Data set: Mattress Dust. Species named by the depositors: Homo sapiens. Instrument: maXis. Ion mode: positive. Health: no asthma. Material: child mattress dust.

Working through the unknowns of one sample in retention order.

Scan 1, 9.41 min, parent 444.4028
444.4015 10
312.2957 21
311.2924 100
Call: Tentative composition C26H54NO4+. Estimated probability 0.68.
Peak assignments: 444.4015 = precursor | 311.2924 = C20H39O2+
Structure candidates for C26H54NO4 [M]+, most likely first: CCCCCCCCCCCCCCCCCC(=O)OCC[N+](C)(C)CCOCCO (in silico), p=0.11 | something else, p=0.89

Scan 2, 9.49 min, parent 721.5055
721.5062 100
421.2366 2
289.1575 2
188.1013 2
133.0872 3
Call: Ion C36H74NaO12+, likely [M+Na]+ of C36H74O12; structure open. This ion alone may not settle the call. Estimated probability 0.82.
Peak assignments: 721.5062 = precursor | 421.2366 = C18H38NaO9+

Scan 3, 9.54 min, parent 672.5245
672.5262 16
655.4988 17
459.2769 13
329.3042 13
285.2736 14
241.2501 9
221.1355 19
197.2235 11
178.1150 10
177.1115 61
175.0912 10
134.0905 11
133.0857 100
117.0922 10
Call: Tentatively CCCCCCCCCCCCCCOCCOCCOCCOCCOCCOCCOCCOCCOCCOCCO or a related isomer (C34H70O11, [M+NH4]+). Estimated probability 0.51.
Peak assignments: 672.5262 = precursor | 655.4988 = C34H71O11+ | 459.2769 = C20H43O11+ | 329.3042 = C20H41O3+ | 241.2501 = C16H33O+ | 117.0922 = C6H13O2+
Structure candidates for C34H70O11 [M+NH4]+, most likely first: CCCCCCCCCCCCCCOCCOCCOCCOCCOCCOCCOCCOCCOCCOCCO, p=0.51 | something else, p=0.49

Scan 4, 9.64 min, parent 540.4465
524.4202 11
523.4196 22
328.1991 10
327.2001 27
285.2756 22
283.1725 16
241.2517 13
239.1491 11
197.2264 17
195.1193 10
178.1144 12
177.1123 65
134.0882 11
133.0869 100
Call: Ion C28H62NO8+, likely [M+NH4]+ of C28H58O8; structure open. This scan alone may not settle the call. Estimated probability 0.85.
Peak assignments: 523.4196 = C28H59O8+ | 328.1991 = C13H30NO8+ | 327.2001 = C14H31O8+ | 285.2756 = C18H37O2+ | 283.1725 = C12H27O7+ | 241.2517 = C16H33O+ | 239.1491 = C10H23O6+ | 197.2264 = C14H29+
Structure candidates for C28H58O8 [M+NH4]+, most likely first: CCCCCCCCCCCCCCOCCOCCOCCOCCOCCOCCOCCO, p=0.36 | something else, p=0.64

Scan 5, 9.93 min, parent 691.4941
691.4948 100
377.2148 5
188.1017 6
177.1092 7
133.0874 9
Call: Ion C35H72NaO11+, likely [M+Na]+ of C35H72O11; structure open. This ion alone may not settle the call. Estimated probability 0.77.

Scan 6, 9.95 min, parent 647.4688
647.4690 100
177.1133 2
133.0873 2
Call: Ion C33H68NaO10+, likely [M+Na]+ of C33H68O10; structure open. This scan alone may not settle the call. Estimated probability 0.72.
Structure candidates for C33H68O10 [M+Na]+, most likely first: CCCCCCCCCCCCCCCOCCOCCOCCOCCOCCOCCOCCOCCOCCO, p=0.17 | CCCCCCCCCCCCOCC(C)OCC(C)OCC(C)OCCOCCOCCOCCOCCOCCO, p=0.07 | CCCCCCCCCCCCCOCCOCCOCCOCCOCCOCCOCCOCCOCCOCC, p=0.06 | something else, p=0.70

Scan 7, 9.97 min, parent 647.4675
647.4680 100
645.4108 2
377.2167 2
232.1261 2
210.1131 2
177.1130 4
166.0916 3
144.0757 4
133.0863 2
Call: Tentative composition C33H68NaO10+. This scan alone may not settle the call.

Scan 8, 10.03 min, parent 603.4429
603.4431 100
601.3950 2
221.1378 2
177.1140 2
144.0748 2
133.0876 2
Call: Ion C31H64NaO9+, likely [M+Na]+ of C31H64O9; structure open. This scan alone may not settle the call. Estimated probability 0.77.
Structure candidates for C31H64O9 [M+Na]+, most likely first: CCCCCCCCCCCCCOCCOCCOCCOCCOCCOCCOCCOCCOCC, p=0.12 | CCCCCCCCCCCCCCCOCCOCCOCCOCCOCCOCCOCCOCCO, p=0.04 | CCCCCCCCCCCCOCC(C)OCC(C)OCC(C)OCCOCCOCCOCCOCCO, p=0.03 | something else, p=0.81

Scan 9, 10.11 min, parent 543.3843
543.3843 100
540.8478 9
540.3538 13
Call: Ion formula C28H56NaO8+; adduct and structure open. This ion alone may not settle the call.

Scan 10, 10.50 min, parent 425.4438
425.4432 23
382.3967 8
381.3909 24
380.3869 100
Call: Tentatively N-[3-(dimethylamino)propyl]docosanamide, CCCCCCCCCCCCCCCCCCCCCC(=O)NCCCN(C)C or a related isomer (C27H56N2O, [M+H]+). Class: Fatty Acyls. Estimated probability 0.62.
Peak assignments: 425.4432 = precursor | 380.3869 = C25H50NO+
Structure candidates for C27H56N2O [M+H]+, most likely first: N-[3-(dimethylamino)propyl]docosanamide, CCCCCCCCCCCCCCCCCCCCCC(=O)NCCCN(C)C, p=0.62 | something else, p=0.38

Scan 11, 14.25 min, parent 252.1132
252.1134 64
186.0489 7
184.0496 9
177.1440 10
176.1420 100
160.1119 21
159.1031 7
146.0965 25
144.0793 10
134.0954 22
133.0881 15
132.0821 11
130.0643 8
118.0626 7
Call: Candidate ion formulas, none certain: C14H19ClNO+ (76% of fragment height).

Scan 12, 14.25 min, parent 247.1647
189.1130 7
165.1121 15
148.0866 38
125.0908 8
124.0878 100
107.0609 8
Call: Tentative composition C12H19N6+. Estimated probability 0.74.
Peak assignments: 189.1130 = C10H13N4+ | 165.1121 = C8H13N4+ | 148.0866 = C8H10N3+ | 124.0878 = C6H10N3+ | 107.0609 = C6H7N2+
